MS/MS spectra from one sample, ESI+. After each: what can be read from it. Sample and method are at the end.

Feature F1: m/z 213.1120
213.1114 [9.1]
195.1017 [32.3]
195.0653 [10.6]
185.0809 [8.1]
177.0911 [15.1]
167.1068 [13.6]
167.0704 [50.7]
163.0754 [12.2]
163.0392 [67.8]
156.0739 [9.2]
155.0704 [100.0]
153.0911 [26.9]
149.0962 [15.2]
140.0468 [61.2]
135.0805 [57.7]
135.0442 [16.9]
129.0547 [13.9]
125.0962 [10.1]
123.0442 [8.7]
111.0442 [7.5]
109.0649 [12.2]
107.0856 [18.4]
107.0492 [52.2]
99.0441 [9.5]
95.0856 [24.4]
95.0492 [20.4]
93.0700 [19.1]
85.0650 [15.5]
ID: Ion C11H17O4+, likely [M+H]+ of C11H16O4; structure open. A better scan would help confirm this. Retention time: 1.7 min.
Assigned peaks: 213.1114 C11H17O4+ (precursor); 195.1017 C11H15O3+ loss of H2O; 185.0809 C9H13O4+ loss of C2H4; 177.0911 C11H13O2+ loss of 2 H2O; 167.1068 C10H15O2+ loss of CH2O2; 167.0704 C9H11O3+ loss of C2H6O; 163.0754 C10H11O2+ loss of CH6O2; 155.0704 C8H11O3+ loss of C3H6O; 153.0911 C9H13O2+ loss of C2H4O2; 149.0962 C10H13O+ loss of CH2O2 + H2O; 140.0468 C7H8O3+•; 135.0805 C9H11O+ loss of C2H6O3; 135.0442 C8H7O2+ loss of C3H10O2; 129.0547 C6H9O3+ loss of C5H8O; 125.0962 C8H13O+ loss of C3H4O3; 123.0442 C7H7O2+ loss of C4H10O2; 111.0442 C6H7O2+; 109.0649 C7H9O+; 107.0856 C8H11+; 107.0492 C7H7O+; 99.0441 C5H7O2+; 95.0856 C7H11+; 95.0492 C6H7O+; 93.0700 C7H9+; 85.0650 C5H9O+

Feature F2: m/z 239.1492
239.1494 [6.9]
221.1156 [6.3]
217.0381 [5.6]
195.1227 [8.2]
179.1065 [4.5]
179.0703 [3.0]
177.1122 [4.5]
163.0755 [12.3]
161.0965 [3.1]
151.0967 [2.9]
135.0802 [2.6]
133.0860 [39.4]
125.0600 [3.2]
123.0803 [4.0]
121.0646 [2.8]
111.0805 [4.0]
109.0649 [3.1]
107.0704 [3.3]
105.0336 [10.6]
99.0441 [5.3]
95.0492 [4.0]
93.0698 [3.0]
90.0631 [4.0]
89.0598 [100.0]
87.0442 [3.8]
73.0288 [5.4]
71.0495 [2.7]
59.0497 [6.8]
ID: Likely pentaethylene glycol, OCCOCCOCCOCCOCCO or a close isomer (C10H22O6, [M+H]+). Class: Organooxygen compounds. Retention time: 1.7 min.
Structure candidates for C10H22O6 [M+H]+, most likely first: pentaethylene glycol, OCCOCCOCCOCCOCCO, p=0.44; none of these, p=0.56
Assigned peaks: 239.1494 C10H23O6+ (precursor); 195.1227 C8H19O5+ loss of C2H4O; 177.1122 C8H17O4+ loss of C2H6O2; 133.0860 C6H13O3+; 111.0805 C7H11O+; 105.0336 C7H5O+; 99.0441 C5H7O2+; 89.0598 C4H9O2+; 73.0288 C3H5O2+; 59.0497 C3H7O+

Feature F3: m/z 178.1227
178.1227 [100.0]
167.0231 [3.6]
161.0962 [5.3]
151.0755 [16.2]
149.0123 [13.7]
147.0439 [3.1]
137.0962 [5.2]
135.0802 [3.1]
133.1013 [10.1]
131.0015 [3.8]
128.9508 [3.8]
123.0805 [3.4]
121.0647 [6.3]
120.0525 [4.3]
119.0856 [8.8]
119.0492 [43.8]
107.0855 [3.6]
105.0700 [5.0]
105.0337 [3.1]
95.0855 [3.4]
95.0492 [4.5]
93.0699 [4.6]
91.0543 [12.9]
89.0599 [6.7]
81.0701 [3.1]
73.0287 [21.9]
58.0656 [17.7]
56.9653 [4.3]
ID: Ion C11H16NO+, likely [M+H]+ of C11H15NO; structure open. Retention time: 1.8 min.
Structure candidates for C11H15NO [M+H]+, most likely first: NCC1c2occc2CCC12CC2, p=0.14; NCC1c2ccoc2CCC12CC2, p=0.07; none of these, p=0.79
Assigned peaks: 178.1227 C11H16NO+ (precursor); 161.0962 C11H13O+ loss of NH3; 137.0962 C9H13O+ loss of C2H3N; 135.0802 C9H11O+ loss of C2H5N; 133.1013 C10H13+ loss of CH3NO; 123.0805 C8H11O+ loss of C3H5N; 121.0647 C8H9O+ loss of C3H7N; 119.0856 C9H11+ loss of C2H5NO; 119.0492 C8H7O+ loss of C3H9N; 107.0855 C8H11+ loss of C3H5NO; 105.0700 C8H9+ loss of C3H7NO; 105.0337 C7H5O+ loss of C4H11N; 95.0855 C7H11+ loss of C4H5NO; 95.0492 C6H7O+ loss of C5H9N; 93.0699 C7H9+ loss of C4H7NO; 91.0543 C7H7+ loss of C4H9NO; 81.0701 C6H9+ loss of C5H7NO; 58.0656 C3H8N+

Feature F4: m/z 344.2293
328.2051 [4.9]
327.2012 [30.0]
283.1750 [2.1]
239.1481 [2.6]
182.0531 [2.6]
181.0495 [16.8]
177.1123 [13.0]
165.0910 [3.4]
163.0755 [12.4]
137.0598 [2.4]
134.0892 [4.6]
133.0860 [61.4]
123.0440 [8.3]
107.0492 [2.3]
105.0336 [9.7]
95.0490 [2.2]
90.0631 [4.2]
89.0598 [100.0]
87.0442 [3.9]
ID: Tentatively heptaethylene glycol, OCCOCCOCCOCCOCCOCCOCCO (C14H30O8, [M+NH4]+). Retention time: 1.8 min.
Structure candidates for C14H30O8 [M+NH4]+, most likely first: heptaethylene glycol, OCCOCCOCCOCCOCCOCCOCCO, p=0.65; none of these, p=0.35
Assigned peaks: 327.2012 C14H31O8+ loss of NH3; 177.1123 C8H17O4+; 163.0755 C10H11O2+; 133.0860 C6H13O3+; 123.0440 C7H7O2+; 105.0336 C7H5O+; 89.0598 C4H9O2+

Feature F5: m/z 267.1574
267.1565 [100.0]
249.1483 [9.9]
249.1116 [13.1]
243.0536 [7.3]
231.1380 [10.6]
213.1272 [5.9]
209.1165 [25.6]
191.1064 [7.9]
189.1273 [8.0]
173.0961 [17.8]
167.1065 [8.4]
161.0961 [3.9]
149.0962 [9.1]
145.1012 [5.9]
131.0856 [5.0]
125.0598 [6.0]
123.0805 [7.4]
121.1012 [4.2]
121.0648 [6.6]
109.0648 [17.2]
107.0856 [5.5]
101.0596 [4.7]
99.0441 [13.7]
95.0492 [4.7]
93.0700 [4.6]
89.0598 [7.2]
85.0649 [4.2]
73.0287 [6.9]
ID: Precursor loses H2O to 249.1483, 3 H2O to 213.1272. Formula candidates: C15H23O4+, score 0.70. Assuming C15H23O4+: peaks explained: 249.1483 C15H21O3+, 231.1380 C15H19O2+, 213.1272 C15H17O+, 209.1165 C12H17O3+, 191.1064 C12H15O2+, 189.1273 C13H17O+, 173.0961 C12H13O+, 167.1065 C10H15O2+, 161.0961 C11H13O+, 149.0962 C10H13O+, 145.1012 C11H13+, 131.0856 C10H11+, 125.0598 C7H9O2+, 123.0805 C8H11O+, 121.0648 C8H9O+, 109.0648 C7H9O+, 107.0856 C8H11+, 101.0596 C5H9O2+, 99.0441 C5H7O2+, 95.0492 C6H7O+, 93.0700 C7H9+, 85.0649 C5H9O+, 73.0287 C3H5O2+. Retention time: 1.9 min.

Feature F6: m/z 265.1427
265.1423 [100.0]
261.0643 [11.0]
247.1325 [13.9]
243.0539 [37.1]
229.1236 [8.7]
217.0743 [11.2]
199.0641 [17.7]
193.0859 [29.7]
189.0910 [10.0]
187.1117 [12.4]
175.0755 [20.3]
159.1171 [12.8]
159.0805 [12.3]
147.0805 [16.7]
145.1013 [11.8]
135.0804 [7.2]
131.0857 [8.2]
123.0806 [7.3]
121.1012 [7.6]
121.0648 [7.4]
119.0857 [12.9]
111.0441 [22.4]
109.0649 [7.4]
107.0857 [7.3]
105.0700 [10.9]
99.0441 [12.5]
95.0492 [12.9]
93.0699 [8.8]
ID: The ion is C15H21O4+. A better scan would help confirm this. Retention time: 1.9 min.
Assigned peaks: 265.1423 C15H21O4+ (precursor); 247.1325 C15H19O3+ loss of H2O; 229.1236 C15H17O2+ loss of 2 H2O; 193.0859 C11H13O3+ loss of C4H8O; 189.0910 C12H13O2+ loss of C3H8O2; 187.1117 C13H15O+ loss of C2H6O3; 175.0755 C11H11O2+ loss of C4H10O2; 159.1171 C12H15+; 159.0805 C11H11O+; 147.0805 C10H11O+; 145.1013 C11H13+; 135.0804 C9H11O+; 131.0857 C10H11+; 123.0806 C8H11O+; 121.0648 C8H9O+; 119.0857 C9H11+; 111.0441 C6H7O2+; 109.0649 C7H9O+; 107.0857 C8H11+; 105.0700 C8H9+; 99.0441 C5H7O2+; 95.0492 C6H7O+; 93.0699 C7H9+

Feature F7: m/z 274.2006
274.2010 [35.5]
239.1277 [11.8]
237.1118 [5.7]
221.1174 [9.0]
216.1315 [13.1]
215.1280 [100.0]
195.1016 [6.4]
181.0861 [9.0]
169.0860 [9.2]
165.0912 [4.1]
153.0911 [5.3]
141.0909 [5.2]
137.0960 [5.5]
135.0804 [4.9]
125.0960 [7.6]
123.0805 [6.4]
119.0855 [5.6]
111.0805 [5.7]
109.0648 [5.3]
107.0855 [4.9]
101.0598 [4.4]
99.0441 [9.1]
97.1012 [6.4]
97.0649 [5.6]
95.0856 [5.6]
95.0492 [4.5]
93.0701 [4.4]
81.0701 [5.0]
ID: Ion C14H28NO4+, likely [M]+ of C14H28NO4; structure open. Retention time: 2.0 min.
Structure candidates for C14H28NO4 [M]+, most likely first: 2-(8-carboxyoctanoyloxy)ethyl-trimethylazanium, C[N+](C)(C)CCOC(=O)CCCCCCCC(=O)O (in silico), p=0.11; none of these, p=0.89
Assigned peaks: 274.2010 C14H28NO4+ (precursor); 215.1280 C11H19O4+ loss of C3H9N; 141.0909 C8H13O2+; 137.0960 C9H13O+; 135.0804 C9H11O+; 125.0960 C8H13O+; 123.0805 C8H11O+; 119.0855 C9H11+; 111.0805 C7H11O+; 109.0648 C7H9O+; 107.0855 C8H11+; 101.0598 C5H9O2+; 99.0441 C5H7O2+; 97.1012 C7H13+; 97.0649 C6H9O+; 95.0856 C7H11+; 95.0492 C6H7O+; 93.0701 C7H9+; 81.0701 C6H9+

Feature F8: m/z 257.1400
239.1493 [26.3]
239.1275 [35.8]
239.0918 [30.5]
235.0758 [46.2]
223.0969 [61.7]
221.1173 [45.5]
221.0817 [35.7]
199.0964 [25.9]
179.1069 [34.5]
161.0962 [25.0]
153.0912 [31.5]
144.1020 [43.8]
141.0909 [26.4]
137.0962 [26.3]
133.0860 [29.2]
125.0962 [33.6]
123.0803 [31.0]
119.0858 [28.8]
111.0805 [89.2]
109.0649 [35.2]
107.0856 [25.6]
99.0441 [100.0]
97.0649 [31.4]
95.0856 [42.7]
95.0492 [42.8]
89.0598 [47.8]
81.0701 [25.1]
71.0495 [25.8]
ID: Small ions: 119.0858 C9H11+, 107.0856 C8H11+, 95.0856 C7H11+, 89.0598 C4H9O2+, 81.0701 C6H9+, 71.0495 C4H7O+. Possible markers: 89.0598 (polyethylene glycol unit). Retention time: 2.0 min.

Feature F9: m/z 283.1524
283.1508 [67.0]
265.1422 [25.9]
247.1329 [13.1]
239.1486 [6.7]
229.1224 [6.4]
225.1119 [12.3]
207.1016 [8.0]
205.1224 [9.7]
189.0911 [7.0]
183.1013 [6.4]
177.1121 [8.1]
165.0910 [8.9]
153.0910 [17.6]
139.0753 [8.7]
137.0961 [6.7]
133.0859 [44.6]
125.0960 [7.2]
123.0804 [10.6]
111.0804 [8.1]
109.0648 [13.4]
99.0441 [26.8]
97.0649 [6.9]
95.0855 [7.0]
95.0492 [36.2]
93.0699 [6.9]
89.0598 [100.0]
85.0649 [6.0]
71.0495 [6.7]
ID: Precursor loses H2O to 265.1422. Formula candidates: C15H23O5+, score 0.86. Assuming C15H23O5+: fragment formulas: 265.1422 C15H21O4+, 247.1329 C15H19O3+, 229.1224 C15H17O2+, 225.1119 C12H17O4+, 207.1016 C12H15O3+, 205.1224 C13H17O2+, 189.0911 C12H13O2+, 183.1013 C10H15O3+, 177.1121 C8H17O4+, 165.0910 C10H13O2+, 153.0910 C9H13O2+, 139.0753 C8H11O2+, 137.0961 C9H13O+, 133.0859 C6H13O3+, 125.0960 C8H13O+, 123.0804 C8H11O+, 111.0804 C7H11O+, 109.0648 C7H9O+, 99.0441 C5H7O2+, 97.0649 C6H9O+, 95.0855 C7H11+, 95.0492 C6H7O+, 93.0699 C7H9+, 89.0598 C4H9O2+, 85.0649 C5H9O+, 71.0495 C4H7O+. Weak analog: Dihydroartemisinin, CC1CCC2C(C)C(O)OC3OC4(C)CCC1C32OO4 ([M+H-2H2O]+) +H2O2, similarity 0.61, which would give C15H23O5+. Retention time: 2.0 min.

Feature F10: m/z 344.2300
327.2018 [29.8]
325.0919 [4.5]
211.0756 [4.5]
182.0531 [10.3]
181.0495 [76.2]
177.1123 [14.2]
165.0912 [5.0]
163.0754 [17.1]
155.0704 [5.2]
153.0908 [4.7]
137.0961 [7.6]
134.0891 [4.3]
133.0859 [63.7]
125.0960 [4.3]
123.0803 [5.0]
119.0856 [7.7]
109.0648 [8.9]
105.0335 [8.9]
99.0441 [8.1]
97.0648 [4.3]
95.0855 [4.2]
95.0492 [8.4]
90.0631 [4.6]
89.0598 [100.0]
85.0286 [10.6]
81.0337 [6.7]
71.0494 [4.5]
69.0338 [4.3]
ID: Tentatively heptaethylene glycol, OCCOCCOCCOCCOCCOCCOCCO (C14H30O8, [M+NH4]+). Retention time: 2.0 min.
Structure candidates for C14H30O8 [M+NH4]+, most likely first: heptaethylene glycol, OCCOCCOCCOCCOCCOCCOCCO, p=0.63; none of these, p=0.37
Assigned peaks: 327.2018 C14H31O8+ loss of NH3; 177.1123 C8H17O4+; 165.0912 C10H13O2+; 163.0754 C10H11O2+; 155.0704 C8H11O3+; 153.0908 C9H13O2+; 137.0961 C9H13O+; 133.0859 C6H13O3+; 125.0960 C8H13O+; 123.0803 C8H11O+; 119.0856 C9H11+; 109.0648 C7H9O+; 105.0335 C7H5O+; 99.0441 C5H7O2+; 97.0648 C6H9O+; 95.0855 C7H11+; 95.0492 C6H7O+; 89.0598 C4H9O2+; 85.0286 C4H5O2+; 81.0337 C5H5O+; 71.0494 C4H7O+; 69.0338 C4H5O+

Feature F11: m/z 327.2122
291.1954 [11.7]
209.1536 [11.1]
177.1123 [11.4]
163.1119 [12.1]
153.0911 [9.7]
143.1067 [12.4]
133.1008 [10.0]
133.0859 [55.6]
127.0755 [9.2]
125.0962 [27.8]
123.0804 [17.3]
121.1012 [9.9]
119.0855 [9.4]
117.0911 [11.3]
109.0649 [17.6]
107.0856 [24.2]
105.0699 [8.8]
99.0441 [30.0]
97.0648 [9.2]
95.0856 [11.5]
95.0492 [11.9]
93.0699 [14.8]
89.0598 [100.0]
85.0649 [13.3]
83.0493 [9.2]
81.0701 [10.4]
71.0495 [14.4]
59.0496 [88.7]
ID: Small ions: 133.1008 C10H13+, 119.0855 C9H11+, 107.0856 C8H11+, 105.0699 C8H9+, 95.0856 C7H11+, 93.0699 C7H9+, 89.0598 C4H9O2+, 81.0701 C6H9+, 71.0495 C4H7O+, 59.0496 C3H7O+. Possible markers: 89.0598 (polyethylene glycol unit). Retention time: 2.4 min.

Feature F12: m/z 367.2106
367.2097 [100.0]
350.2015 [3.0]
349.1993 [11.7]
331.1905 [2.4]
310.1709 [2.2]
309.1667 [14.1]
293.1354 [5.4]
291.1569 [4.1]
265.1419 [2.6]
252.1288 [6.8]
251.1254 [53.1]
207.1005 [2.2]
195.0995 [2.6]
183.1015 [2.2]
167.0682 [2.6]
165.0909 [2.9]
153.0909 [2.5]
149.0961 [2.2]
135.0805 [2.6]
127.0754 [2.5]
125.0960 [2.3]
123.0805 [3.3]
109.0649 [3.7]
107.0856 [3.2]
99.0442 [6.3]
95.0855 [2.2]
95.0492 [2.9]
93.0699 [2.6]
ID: Ion C18H32NaO6+, likely [M+Na]+ of C18H32O6; structure open. Another ion of the same compound would help confirm this. Retention time: 2.4 min.
Assigned peaks: 367.2097 C18H32NaO6+ (precursor); 349.1993 C18H30NaO5+ loss of H2O; 309.1667 C15H26NaO5+ loss of C3H6O; 293.1354 C14H22NaO5+ loss of C4H10O; 291.1569 C15H24NaO4+ loss of C3H8O2; 251.1254 C12H20NaO4+; 207.1005 C10H16NaO3+; 195.0995 C9H16NaO3+; 183.1015 C10H15O3+; 167.0682 C7H12NaO3+; 165.0909 C10H13O2+; 153.0909 C9H13O2+; 149.0961 C10H13O+; 135.0805 C9H11O+; 127.0754 C7H11O2+; 125.0960 C8H13O+; 123.0805 C8H11O+; 109.0649 C7H9O+; 107.0856 C8H11+; 99.0442 C5H7O2+; 95.0855 C7H11+; 95.0492 C6H7O+; 93.0699 C7H9+

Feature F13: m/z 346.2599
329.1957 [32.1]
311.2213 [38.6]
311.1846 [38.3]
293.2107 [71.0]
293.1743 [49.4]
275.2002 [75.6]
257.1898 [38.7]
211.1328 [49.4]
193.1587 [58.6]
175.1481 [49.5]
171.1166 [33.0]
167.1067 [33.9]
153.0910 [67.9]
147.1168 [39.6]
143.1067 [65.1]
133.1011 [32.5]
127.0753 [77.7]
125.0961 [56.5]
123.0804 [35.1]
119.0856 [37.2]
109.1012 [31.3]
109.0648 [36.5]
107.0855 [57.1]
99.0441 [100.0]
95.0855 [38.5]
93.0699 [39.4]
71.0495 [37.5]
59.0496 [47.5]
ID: Ion C18H36NO5+, likely [M+NH4]+ of C18H32O5; structure open. Retention time: 2.4 min.
Assigned peaks: 311.2213 C18H31O4+ loss of H2O + NH3; 293.2107 C18H29O3+ loss of 2 H2O + NH3; 275.2002 C18H27O2+ loss of H9NO3; 257.1898 C18H25O+ loss of H11NO4; 175.1481 C13H19+; 171.1166 C13H15+; 167.1067 C10H15O2+; 153.0910 C9H13O2+; 147.1168 C11H15+; 143.1067 C8H15O2+; 133.1011 C10H13+; 127.0753 C7H11O2+; 125.0961 C8H13O+; 123.0804 C8H11O+; 119.0856 C9H11+; 109.1012 C8H13+; 109.0648 C7H9O+; 107.0855 C8H11+; 99.0441 C5H7O2+; 95.0855 C7H11+; 93.0699 C7H9+; 71.0495 C4H7O+; 59.0496 C3H7O+

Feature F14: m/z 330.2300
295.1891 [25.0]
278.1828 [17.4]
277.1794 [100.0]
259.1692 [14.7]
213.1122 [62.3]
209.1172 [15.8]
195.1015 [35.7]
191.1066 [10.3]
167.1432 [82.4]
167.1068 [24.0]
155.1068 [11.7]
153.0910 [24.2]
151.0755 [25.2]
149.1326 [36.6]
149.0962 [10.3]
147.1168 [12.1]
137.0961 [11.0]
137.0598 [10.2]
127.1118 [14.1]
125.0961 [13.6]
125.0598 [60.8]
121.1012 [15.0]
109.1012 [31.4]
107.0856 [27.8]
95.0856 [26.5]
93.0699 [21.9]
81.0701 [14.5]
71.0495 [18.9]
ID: Ion C17H32NO5+, likely [M+NH4]+ of C17H28O5; structure open. Retention time: 2.5 min.
Assigned peaks: 295.1891 C17H27O4+ loss of H2O + NH3; 277.1794 C17H25O3+ loss of 2 H2O + NH3; 259.1692 C17H23O2+ loss of H9NO3; 213.1122 C11H17O4+; 167.1432 C11H19O+; 167.1068 C10H15O2+; 155.1068 C9H15O2+; 153.0910 C9H13O2+; 151.0755 C9H11O2+; 149.1326 C11H17+; 149.0962 C10H13O+; 147.1168 C11H15+; 137.0961 C9H13O+; 137.0598 C8H9O2+; 127.1118 C8H15O+; 125.0961 C8H13O+; 125.0598 C7H9O2+; 109.1012 C8H13+; 107.0856 C8H11+; 95.0856 C7H11+; 93.0699 C7H9+; 81.0701 C6H9+; 71.0495 C4H7O+

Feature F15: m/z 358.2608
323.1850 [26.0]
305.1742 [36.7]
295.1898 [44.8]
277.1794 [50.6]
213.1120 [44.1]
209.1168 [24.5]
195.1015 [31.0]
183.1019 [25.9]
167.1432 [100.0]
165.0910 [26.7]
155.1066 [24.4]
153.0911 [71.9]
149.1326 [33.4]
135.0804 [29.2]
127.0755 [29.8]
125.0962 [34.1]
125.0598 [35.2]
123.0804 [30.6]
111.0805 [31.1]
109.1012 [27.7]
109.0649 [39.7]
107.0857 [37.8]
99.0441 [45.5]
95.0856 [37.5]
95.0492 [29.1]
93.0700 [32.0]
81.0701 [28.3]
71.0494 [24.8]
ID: Ion C19H36NO5+, likely [M+NH4]+ of C19H32O5; structure open. Retention time: 2.5 min.
Assigned peaks: 295.1898 C17H27O4+ loss of C2H9NO; 277.1794 C17H25O3+ loss of C2H11NO2; 213.1120 C11H17O4+; 195.1015 C11H15O3+; 183.1019 C10H15O3+; 167.1432 C11H19O+; 165.0910 C10H13O2+; 155.1066 C9H15O2+; 153.0911 C9H13O2+; 149.1326 C11H17+; 135.0804 C9H11O+; 127.0755 C7H11O2+; 125.0962 C8H13O+; 125.0598 C7H9O2+; 123.0804 C8H11O+; 111.0805 C7H11O+; 109.1012 C8H13+; 109.0649 C7H9O+; 107.0857 C8H11+; 99.0441 C5H7O2+; 95.0856 C7H11+; 95.0492 C6H7O+; 93.0700 C7H9+; 81.0701 C6H9+; 71.0494 C4H7O+

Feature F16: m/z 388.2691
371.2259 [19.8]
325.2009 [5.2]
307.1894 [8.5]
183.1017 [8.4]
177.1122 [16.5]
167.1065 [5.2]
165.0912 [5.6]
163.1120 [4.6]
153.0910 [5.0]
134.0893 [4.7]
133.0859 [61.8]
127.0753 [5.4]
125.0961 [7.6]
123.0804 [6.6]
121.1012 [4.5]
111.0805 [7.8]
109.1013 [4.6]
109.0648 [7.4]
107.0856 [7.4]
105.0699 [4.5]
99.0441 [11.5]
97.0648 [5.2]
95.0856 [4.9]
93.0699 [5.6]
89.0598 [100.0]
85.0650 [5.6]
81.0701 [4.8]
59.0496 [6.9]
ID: Ion C20H38NO6+, likely [M+NH4]+ of C20H34O6; structure open. Retention time: 2.6 min.
Assigned peaks: 325.2009 C18H29O5+ loss of C2H9NO; 307.1894 C18H27O4+ loss of C2H11NO2; 183.1017 C10H15O3+; 177.1122 C8H17O4+; 167.1065 C10H15O2+; 165.0912 C10H13O2+; 163.1120 C11H15O+; 153.0910 C9H13O2+; 133.0859 C6H13O3+; 127.0753 C7H11O2+; 125.0961 C8H13O+; 123.0804 C8H11O+; 111.0805 C7H11O+; 109.1013 C8H13+; 109.0648 C7H9O+; 107.0856 C8H11+; 105.0699 C8H9+; 99.0441 C5H7O2+; 97.0648 C6H9O+; 95.0856 C7H11+; 93.0699 C7H9+; 89.0598 C4H9O2+; 85.0650 C5H9O+; 81.0701 C6H9+; 59.0496 C3H7O+

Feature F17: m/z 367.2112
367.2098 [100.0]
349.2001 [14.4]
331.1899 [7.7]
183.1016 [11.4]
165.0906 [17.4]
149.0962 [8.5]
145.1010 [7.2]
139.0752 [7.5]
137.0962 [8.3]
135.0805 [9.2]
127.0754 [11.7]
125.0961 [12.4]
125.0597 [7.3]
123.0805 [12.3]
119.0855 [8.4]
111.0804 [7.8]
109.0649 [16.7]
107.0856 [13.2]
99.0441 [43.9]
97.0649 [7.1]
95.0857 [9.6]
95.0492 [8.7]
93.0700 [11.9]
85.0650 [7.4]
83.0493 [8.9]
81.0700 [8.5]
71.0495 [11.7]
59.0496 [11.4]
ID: The ion is C20H31O6+. A better scan would help confirm this. Retention time: 2.6 min.
Assigned peaks: 367.2098 C20H31O6+ (precursor); 349.2001 C20H29O5+ loss of H2O; 331.1899 C20H27O4+ loss of 2 H2O; 183.1016 C10H15O3+; 165.0906 C10H13O2+; 149.0962 C10H13O+; 145.1010 C11H13+; 139.0752 C8H11O2+; 137.0962 C9H13O+; 135.0805 C9H11O+; 127.0754 C7H11O2+; 125.0961 C8H13O+; 125.0597 C7H9O2+; 123.0805 C8H11O+; 119.0855 C9H11+; 111.0804 C7H11O+; 109.0649 C7H9O+; 107.0856 C8H11+; 99.0441 C5H7O2+; 97.0649 C6H9O+; 95.0857 C7H11+; 95.0492 C6H7O+; 93.0700 C7H9+; 85.0650 C5H9O+; 83.0493 C5H7O+; 81.0700 C6H9+; 71.0495 C4H7O+; 59.0496 C3H7O+

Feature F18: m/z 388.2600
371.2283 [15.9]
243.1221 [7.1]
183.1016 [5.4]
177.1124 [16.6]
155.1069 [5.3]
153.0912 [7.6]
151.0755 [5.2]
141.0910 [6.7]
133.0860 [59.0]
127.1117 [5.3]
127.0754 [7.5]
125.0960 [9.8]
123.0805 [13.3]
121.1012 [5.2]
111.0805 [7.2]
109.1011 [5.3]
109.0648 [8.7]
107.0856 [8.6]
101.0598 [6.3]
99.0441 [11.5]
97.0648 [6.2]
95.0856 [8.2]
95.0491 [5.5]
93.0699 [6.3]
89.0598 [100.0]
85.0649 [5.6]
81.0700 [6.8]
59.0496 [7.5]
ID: Small ions: 155.1069 C9H15O2+, 109.1011 C8H13+, 107.0856 C8H11+, 95.0856 C7H11+, 93.0699 C7H9+, 89.0598 C4H9O2+, 81.0700 C6H9+, 59.0496 C3H7O+. Possible markers: 89.0598 (polyethylene glycol unit). Formula candidates: C20H39NO4P+, score 0.09. Retention time: 2.6 min.

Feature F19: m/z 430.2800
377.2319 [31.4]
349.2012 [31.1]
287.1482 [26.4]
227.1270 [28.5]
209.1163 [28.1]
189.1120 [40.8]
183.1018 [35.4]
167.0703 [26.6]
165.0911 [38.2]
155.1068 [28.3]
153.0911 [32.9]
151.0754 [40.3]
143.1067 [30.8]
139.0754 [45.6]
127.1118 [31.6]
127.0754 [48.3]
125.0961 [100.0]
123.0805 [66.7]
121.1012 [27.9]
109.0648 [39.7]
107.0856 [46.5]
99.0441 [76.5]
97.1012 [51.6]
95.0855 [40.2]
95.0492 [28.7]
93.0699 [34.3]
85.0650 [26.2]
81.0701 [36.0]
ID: Ion C22H40NO7+, likely [M+NH4]+ of C22H36O7; structure open. Retention time: 2.7 min.
Assigned peaks: 377.2319 C22H33O5+ loss of 2 H2O + NH3; 349.2012 C20H29O5+ loss of C2H11NO2; 287.1482 C14H23O6+; 227.1270 C12H19O4+; 209.1163 C12H17O3+; 189.1120 C9H17O4+; 183.1018 C10H15O3+; 167.0703 C9H11O3+; 165.0911 C10H13O2+; 155.1068 C9H15O2+; 153.0911 C9H13O2+; 151.0754 C9H11O2+; 143.1067 C8H15O2+; 139.0754 C8H11O2+; 127.1118 C8H15O+; 127.0754 C7H11O2+; 125.0961 C8H13O+; 123.0805 C8H11O+; 109.0648 C7H9O+; 107.0856 C8H11+; 99.0441 C5H7O2+; 97.1012 C7H13+; 95.0855 C7H11+; 95.0492 C6H7O+; 93.0699 C7H9+; 85.0650 C5H9O+; 81.0701 C6H9+

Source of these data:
Organism or sample type: Homo sapiens
Acquired on: Q Exactive
Time: day 1
Method: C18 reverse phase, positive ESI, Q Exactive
Material: feces
Extract: ethanol-water (9:1)
Tags: SEED, untargeted metabolomics, fecal
